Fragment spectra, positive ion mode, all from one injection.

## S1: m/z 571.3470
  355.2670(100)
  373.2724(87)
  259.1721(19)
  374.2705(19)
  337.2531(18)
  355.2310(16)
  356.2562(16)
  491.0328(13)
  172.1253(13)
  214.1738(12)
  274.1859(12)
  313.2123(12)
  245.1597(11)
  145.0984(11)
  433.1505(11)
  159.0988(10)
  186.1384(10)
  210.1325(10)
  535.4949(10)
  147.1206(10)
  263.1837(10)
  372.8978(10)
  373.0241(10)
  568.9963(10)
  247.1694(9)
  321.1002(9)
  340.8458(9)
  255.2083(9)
Composition C30H51O10+; not identified further. This scan alone may not settle the call. tR 5.6 min.

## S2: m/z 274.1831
  257.1559(100) "C14H25O2S+ loss of NH3"
  274.1854(38) "C14H28NO2S+ precursor"
  229.1245(35) "C12H21O2S+ loss of C2H7N"
  258.1564(29)
  161.1339(15) "C12H17+ loss of C2H11NO2S"
  179.1424(11) "C12H19O+ loss of C2H9NOS"
  169.1044(8) "C10H17S+ loss of C4H11NO2"
  212.1201(7)
  211.1124(6)
  145.0273(6)
  248.9999(5)
  83.0204(5)
  259.0949(5)
  81.0683(5)
  137.1280(5)
  257.2849(5)
  253.0046(4)
  105.0707(4)
  183.1189(4)
  171.1121(4)
  115.0754(3)
  169.1808(3)
  227.1692(3)
  99.0411(3)
  211.0682(3)
Ion formula probably C14H28NO2S+. This scan alone may not settle the call. tR 5.8 min.

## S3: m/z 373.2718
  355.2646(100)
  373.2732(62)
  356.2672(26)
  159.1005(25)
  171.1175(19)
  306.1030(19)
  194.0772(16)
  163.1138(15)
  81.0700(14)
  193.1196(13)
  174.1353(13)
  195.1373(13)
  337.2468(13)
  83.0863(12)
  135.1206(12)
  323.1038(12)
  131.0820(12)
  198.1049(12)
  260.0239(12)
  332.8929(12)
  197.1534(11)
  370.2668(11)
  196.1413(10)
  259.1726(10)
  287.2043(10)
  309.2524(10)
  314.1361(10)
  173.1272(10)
Composition C24H37O3+; not identified further. This scan alone may not settle the call. tR 5.6 min.

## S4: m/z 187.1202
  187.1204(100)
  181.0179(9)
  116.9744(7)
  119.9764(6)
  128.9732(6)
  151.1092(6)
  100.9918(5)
Ion formula probably C10H16N2Na+. Another ion of the same compound would help confirm this. tR 5.8 min.

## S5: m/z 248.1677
  231.1413(100) "C12H23O2S+ loss of NH3"
  248.1671(35) "C12H26NO2S+ precursor"
  153.1269(20) "C10H17O+ loss of C2H9NOS"
  135.1171(18) "C10H15+ loss of C2H11NO2S"
  232.1436(10)
  171.1367(9)
  233.1364(4)
  95.0849(3)
Ion formula probably C12H26NO2S+. tR 5.4 min.

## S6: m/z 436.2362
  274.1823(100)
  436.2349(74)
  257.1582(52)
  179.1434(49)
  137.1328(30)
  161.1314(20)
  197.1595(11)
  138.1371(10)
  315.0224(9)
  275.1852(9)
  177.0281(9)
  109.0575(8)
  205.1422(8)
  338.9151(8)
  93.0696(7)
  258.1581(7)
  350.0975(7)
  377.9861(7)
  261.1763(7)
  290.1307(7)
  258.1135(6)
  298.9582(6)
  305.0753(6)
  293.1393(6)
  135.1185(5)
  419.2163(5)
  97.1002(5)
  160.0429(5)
Precursor loses C6H10O5 to 274.1823. By mass alone: 137.1328 C10H17+, 135.1185 C10H15+, 97.1002 C7H13+. No confident formula. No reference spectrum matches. tR 5.5 min.

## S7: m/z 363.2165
  363.2171(100) "C21H31O5+ precursor"
  361.2020(42)
  309.1839(12) "C21H25O2+ loss of 3 H2O"
  345.2105(10)
  327.1972(9) "C21H27O3+ loss of 2 H2O"
  123.0797(9) "C8H11O+"
  147.0791(7)
  145.1021(7) "C11H13+"
  281.1920(7) "C20H25O+ loss of CH6O4"
  163.1116(6) "C11H15O+"
  299.1961(6)
  121.0657(6) "C8H9O+"
  151.0755(6) "C9H11O2+"
  317.1751(5) "C19H25O4+ loss of C2H6O"
  346.2142(5)
  242.1656(5)
  159.1166(4) "C12H15+"
  310.1897(4)
  135.0807(4) "C9H11O+"
  213.1320(4)
  147.1173(3) "C11H15+"
  205.1240(3) "C13H17O2+ loss of C8H14O3"
  269.1857(3)
  243.1743(3) "C17H23O+ loss of C4H8O4"
  133.1012(3) "C10H13+"
  183.1144(3)
  225.1290(3)
  143.0872(3)
Likely formula C21H30O5 ([M+H]+, ion C21H31O5+). This scan alone may not settle the call. tR 5.4 min.
Possible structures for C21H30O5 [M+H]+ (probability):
- 18-hydroxycorticosterone, CC12CCC(=O)C=C1CCC1C2C(O)CC2(CO)C(C(=O)CO)CCC12, p=0.22
- 17,21-dihydroxy-5beta-pregnane-3,11,20-trione, CC12CCC(=O)CC1CCC1C2C(=O)CC2(C)C1CCC2(O)C(=O)CO, p=0.08
- Hydrocortisone, CC12CCC(=O)C=C1CCC1C2C(O)CC2(C)C1CCC2(O)C(=O)CO, p=0.07
- none of these, p=0.63

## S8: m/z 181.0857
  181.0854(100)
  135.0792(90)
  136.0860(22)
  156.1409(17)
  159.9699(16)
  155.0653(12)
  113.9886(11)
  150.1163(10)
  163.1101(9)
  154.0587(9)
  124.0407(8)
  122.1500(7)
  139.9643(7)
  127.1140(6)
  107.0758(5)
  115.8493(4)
Likely formula C10H12O3 ([M+H]+, ion C10H13O3+). tR 5.3 min.

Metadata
Species: Mus musculus
Instrument: Bruker impact HD (Q-TOF)
Preparation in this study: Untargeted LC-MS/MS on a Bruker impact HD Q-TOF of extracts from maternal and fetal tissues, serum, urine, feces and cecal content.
Material: urine
Time: embryonic day 17.5
Data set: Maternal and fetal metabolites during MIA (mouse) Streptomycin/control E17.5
Tags: microbiome, fetomaternal, pregnancy, antibiotics
MassIVE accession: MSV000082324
